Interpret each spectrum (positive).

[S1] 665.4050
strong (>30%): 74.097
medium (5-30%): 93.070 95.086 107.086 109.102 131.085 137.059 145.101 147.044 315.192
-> By mass alone: 131.085 C10H11+, 109.102 C8H13+, 107.086 C8H11+, 95.086 C7H11+, 93.070 C7H9+, 74.097 C4H12N+. Retention time: 7.3 min.

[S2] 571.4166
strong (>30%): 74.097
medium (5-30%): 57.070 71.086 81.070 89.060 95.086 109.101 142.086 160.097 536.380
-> Tentative composition C30H60NaO8+. The call may need more than this one scan. Much of the strong signal is not assigned to this ion. Retention time: 7.3 min.

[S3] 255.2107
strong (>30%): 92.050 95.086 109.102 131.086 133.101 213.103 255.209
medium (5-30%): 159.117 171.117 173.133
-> Tentative composition C19H27+. The call may need more than this one scan. Retention time: 7.4 min.
Fragment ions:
  95.086 C7H11+ (loss of C12H16)
  109.102 C8H13+ (loss of C11H14)
  131.086 C10H11+ (loss of C9H16)
  171.117 C13H15+ (loss of C6H12)
  173.133 C13H17+ (loss of C6H10)
  255.209 C19H27+ precursor
Ranked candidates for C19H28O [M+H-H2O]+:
  18-Norabieta-8,11,13-trien-4-ol, CC(C)c1ccc2c(c1)CCC1C(C)(O)CCCC21C, p=0.08
  CC(C)c1ccc2c(c1)CCC1C(C)(C)CCCC21O (in silico), p=0.03
  other, p=0.89

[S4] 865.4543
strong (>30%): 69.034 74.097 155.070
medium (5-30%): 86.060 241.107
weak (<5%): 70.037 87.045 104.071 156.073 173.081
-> By mass alone: 155.070 C8H11O3+, 86.060 C4H8NO+. Retention time: 7.4 min.

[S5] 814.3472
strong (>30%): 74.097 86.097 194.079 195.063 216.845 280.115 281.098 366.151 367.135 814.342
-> By mass alone: 86.097 C5H12N+. Possible markers: 86.097 (leucine or isoleucine immonium). Retention time: 7.4 min.

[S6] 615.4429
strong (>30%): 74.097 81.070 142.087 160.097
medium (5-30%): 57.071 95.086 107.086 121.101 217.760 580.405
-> By mass alone: 160.097 C7H14NO3+, 142.087 C7H12NO2+, 107.086 C8H11+, 95.086 C7H11+. Retention time: 7.4 min.

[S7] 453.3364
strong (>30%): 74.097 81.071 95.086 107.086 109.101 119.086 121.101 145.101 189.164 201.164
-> The ion is C30H45O3+. Retention time: 7.4 min.
Fragment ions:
  81.071 C6H9+
  95.086 C7H11+
  107.086 C8H11+
  109.101 C8H13+
  119.086 C9H11+
  189.164 C14H21+
  201.164 C15H21+

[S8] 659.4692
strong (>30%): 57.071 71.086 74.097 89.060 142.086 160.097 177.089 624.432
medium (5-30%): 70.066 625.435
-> Neutral losses: H2O + NH3 to 624.432. By mass alone: 160.097 C7H14NO3+, 142.086 C7H12NO2+, 89.060 C4H9O2+, 74.097 C4H12N+. Possible markers: 89.060 (polyethylene glycol unit). Retention time: 7.4 min.

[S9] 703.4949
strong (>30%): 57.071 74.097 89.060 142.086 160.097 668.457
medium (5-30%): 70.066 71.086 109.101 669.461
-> By mass alone: 160.097 C7H14NO3+, 142.086 C7H12NO2+, 109.101 C8H13+, 89.060 C4H9O2+. Possible markers: 89.060 (polyethylene glycol unit). Retention time: 7.4 min.

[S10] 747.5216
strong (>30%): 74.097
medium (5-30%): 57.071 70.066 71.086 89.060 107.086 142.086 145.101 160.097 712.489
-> By mass alone: 160.097 C7H14NO3+, 142.086 C7H12NO2+, 107.086 C8H11+, 89.060 C4H9O2+. Retention time: 7.4 min.

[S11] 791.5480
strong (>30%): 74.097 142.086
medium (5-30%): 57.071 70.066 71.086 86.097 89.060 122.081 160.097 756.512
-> Neutral losses: H2O + NH3 to 756.512. By mass alone: 160.097 C7H14NO3+, 142.086 C7H12NO2+, 122.081 C4H12NO3+, 89.060 C4H9O2+, 86.097 C5H12N+, 71.086 C5H11+. Possible markers: 89.060 (polyethylene glycol unit). Retention time: 7.4 min.

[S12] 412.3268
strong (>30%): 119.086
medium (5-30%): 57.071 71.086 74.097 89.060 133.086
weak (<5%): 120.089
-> [M+NH4]+ of C20H42O7; best candidate, uncertain: CCCCCCCCOCCOCCOCCOCCOCCOCCO. Likely class: Organooxygen compounds. Retention time: 7.4 min.
Fragment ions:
  57.071 C4H9+
  71.086 C5H11+
  89.060 C4H9O2+
  119.086 C9H11+
Ranked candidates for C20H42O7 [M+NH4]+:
  CCCCCCCCOCCOCCOCCOCCOCCOCCO, p=0.52
  other, p=0.48

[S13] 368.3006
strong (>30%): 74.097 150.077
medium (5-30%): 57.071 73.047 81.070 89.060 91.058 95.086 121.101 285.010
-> The ion is C18H42NO6+. A better scan would help confirm this. Retention time: 7.4 min.

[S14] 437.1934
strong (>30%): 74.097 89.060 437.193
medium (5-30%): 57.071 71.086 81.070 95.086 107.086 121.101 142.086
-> By mass alone: 142.086 C7H12NO2+, 107.086 C8H11+, 95.086 C7H11+, 89.060 C4H9O2+, 81.070 C6H9+, 74.097 C4H12N+, 71.086 C5H11+. Possible markers: 89.060 (polyethylene glycol unit). Retention time: 7.4 min.

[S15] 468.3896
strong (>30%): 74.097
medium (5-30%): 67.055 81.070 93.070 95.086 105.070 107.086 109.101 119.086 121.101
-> By mass alone: 119.086 C9H11+, 109.101 C8H13+, 107.086 C8H11+, 105.070 C8H9+, 95.086 C7H11+, 93.070 C7H9+, 81.070 C6H9+, 74.097 C4H12N+. Retention time: 7.5 min.

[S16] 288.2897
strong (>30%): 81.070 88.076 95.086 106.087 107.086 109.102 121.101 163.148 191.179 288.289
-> The ion is C17H38NO2+. A better scan would help confirm this. Retention time: 7.5 min.
Fragment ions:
  81.070 C6H9+
  95.086 C7H11+ (loss of C10H27NO2)
  107.086 C8H11+ (loss of C9H27NO2)
  109.102 C8H13+ (loss of C9H25NO2)
  288.289 C17H38NO2+ precursor

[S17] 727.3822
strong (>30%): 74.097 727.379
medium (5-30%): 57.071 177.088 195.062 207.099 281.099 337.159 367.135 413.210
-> Not annotated. Retention time: 7.5 min.

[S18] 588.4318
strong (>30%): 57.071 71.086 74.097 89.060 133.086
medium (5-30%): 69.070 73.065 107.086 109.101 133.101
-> By mass alone: 109.101 C8H13+, 107.086 C8H11+, 89.060 C4H9O2+, 73.065 C4H9O+, 69.070 C5H9+. Possible markers: 89.060 (polyethylene glycol unit). Retention time: 7.5 min.

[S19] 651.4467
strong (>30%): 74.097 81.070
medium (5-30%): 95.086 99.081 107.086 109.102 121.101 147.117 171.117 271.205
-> By mass alone: 171.117 C13H15+, 109.102 C8H13+, 107.086 C8H11+, 99.081 C6H11O+, 95.086 C7H11+, 81.070 C6H9+. Retention time: 7.5 min.

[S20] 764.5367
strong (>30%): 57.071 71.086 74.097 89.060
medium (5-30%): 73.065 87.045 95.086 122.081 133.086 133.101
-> Tentative composition C36H78NO15+. Retention time: 7.5 min.
Fragment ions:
  57.071 C4H9+
  71.086 C5H11+
  73.065 C4H9O+
  87.045 C4H7O2+
  89.060 C4H9O2+
  95.086 C7H11+

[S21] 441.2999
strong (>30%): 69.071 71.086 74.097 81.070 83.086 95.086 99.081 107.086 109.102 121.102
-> The ion is C28H41O4+. A better scan would help confirm this. Retention time: 7.5 min.
Fragment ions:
  69.071 C5H9+
  71.086 C5H11+
  81.070 C6H9+
  83.086 C6H11+
  95.086 C7H11+
  99.081 C6H11O+
  107.086 C8H11+
  109.102 C8H13+

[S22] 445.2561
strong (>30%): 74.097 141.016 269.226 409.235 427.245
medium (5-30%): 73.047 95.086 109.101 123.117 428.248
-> Tentative composition C24H38NaO6+. Retention time: 7.6 min.
Fragment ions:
  95.086 C7H11+
  109.101 C8H13+
  141.016 C4H6NaO4+
  269.226 C20H29+ (loss of C4H9NaO6)
  427.245 C24H36NaO5+ (loss of H2O)

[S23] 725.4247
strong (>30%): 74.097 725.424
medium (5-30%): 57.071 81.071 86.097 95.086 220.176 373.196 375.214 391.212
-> By mass alone: 95.086 C7H11+, 86.097 C5H12N+. Retention time: 7.6 min.

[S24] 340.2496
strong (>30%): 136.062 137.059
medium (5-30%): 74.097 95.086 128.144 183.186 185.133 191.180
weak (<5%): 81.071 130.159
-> By mass alone: 136.062 C5H6N5+, 128.144 C8H18N+, 95.086 C7H11+. Possible markers: 136.062 (protonated adenine). Retention time: 7.6 min.

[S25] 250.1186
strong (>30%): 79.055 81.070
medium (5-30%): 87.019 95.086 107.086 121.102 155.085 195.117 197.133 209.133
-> Likely formula C12H15N3O3 ([M+H]+, ion C12H16N3O3+). Retention time: 7.6 min.
Fragment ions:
  79.055 C6H7+ (loss of C6H9N3O3)
  81.070 C6H9+ (loss of C6H7N3O3)
  87.019 C2H3N2O2+ (loss of C10H13NO)
  95.086 C7H11+ (loss of C5H5N3O3)
  107.086 C8H11+ (loss of C4H5N3O3)

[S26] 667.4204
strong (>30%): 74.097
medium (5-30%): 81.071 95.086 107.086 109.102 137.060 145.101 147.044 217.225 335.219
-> By mass alone: 109.102 C8H13+, 95.086 C7H11+. Retention time: 7.6 min.

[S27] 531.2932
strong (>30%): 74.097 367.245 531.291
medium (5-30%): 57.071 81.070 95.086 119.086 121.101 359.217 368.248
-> By mass alone: 119.086 C9H11+, 95.086 C7H11+, 81.070 C6H9+. Retention time: 7.6 min.

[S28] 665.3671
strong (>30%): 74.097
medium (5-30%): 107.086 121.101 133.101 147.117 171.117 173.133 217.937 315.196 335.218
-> By mass alone: 173.133 C13H17+, 171.117 C13H15+, 107.086 C8H11+, 74.097 C4H12N+. Retention time: 7.6 min.

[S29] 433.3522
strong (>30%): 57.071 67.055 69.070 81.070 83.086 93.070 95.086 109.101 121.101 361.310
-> Likely formula C24H48O6 ([M+H]+, ion C24H49O6+). Retention time: 7.6 min.
Fragment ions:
  57.071 C4H9+
  67.055 C5H7+
  69.070 C5H9+
  81.070 C6H9+
  83.086 C6H11+
  93.070 C7H9+
  95.086 C7H11+
  109.101 C8H13+
  361.310 C24H41O2+ (loss of H8O4)
Ranked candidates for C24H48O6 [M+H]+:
  CCCCCCCC(O)C(O)CCC(O)C(O)CCCCCCCCCCC(=O)O (in silico), p=0.06
  Tetrasclerol F, CCCCCCCCCC(O)C(O)CCC(O)C(O)CCCCCCCCC(=O)O, p=0.04
  other, p=0.90

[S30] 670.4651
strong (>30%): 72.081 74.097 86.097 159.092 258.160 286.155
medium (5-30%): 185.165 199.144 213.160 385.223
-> By mass alone: 159.092 C10H11N2+, 86.097 C5H12N+. Possible markers: 159.092 (tryptophan immonium), 86.097 (leucine or isoleucine immonium). Retention time: 7.6 min.

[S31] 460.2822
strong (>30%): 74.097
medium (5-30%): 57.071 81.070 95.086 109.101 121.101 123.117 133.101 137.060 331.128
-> By mass alone: 109.101 C8H13+, 95.086 C7H11+, 81.070 C6H9+. Retention time: 7.6 min.

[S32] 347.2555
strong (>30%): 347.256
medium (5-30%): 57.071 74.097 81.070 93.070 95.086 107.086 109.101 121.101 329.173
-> Tentative composition C20H36NaO3+. A better scan would help confirm this. Retention time: 7.7 min.
Fragment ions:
  57.071 C4H9+
  81.070 C6H9+
  93.070 C7H9+
  95.086 C7H11+
  107.086 C8H11+
  109.101 C8H13+
  347.256 C20H36NaO3+ precursor

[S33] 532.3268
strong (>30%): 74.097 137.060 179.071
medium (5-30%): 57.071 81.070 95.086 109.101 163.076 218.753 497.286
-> Tentative composition C30H46NO7+. Retention time: 7.7 min.
Fragment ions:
  57.071 C4H9+
  74.097 C4H12N+
  81.070 C6H9+
  95.086 C7H11+
  109.101 C8H13+
  137.060 C8H9O2+
  163.076 C10H11O2+
  179.071 C10H11O3+

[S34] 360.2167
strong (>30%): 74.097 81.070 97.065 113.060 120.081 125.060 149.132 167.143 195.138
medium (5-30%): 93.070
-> Tentative composition C21H30NO4+. Retention time: 7.7 min.
Fragment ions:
  74.097 C4H12N+
  81.070 C6H9+
  93.070 C7H9+
  97.065 C6H9O+
  113.060 C6H9O2+
  120.081 C8H10N+
  125.060 C7H9O2+
  149.132 C11H17+
  167.143 C11H19O+ (loss of C10H11NO3)
  195.138 C12H19O2+ (loss of C9H11NO2)

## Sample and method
Source given for the study: environmental samples
Acquired on: Q Exactive HF
Preparation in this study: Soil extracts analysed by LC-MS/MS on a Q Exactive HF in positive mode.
Sample metadata: setting: forest; material: forest soil; method: positive mode LC-MS/MS, Q Exactive HF
Data set: Tuebingen Forest Soil Meta-Metabolome
Repository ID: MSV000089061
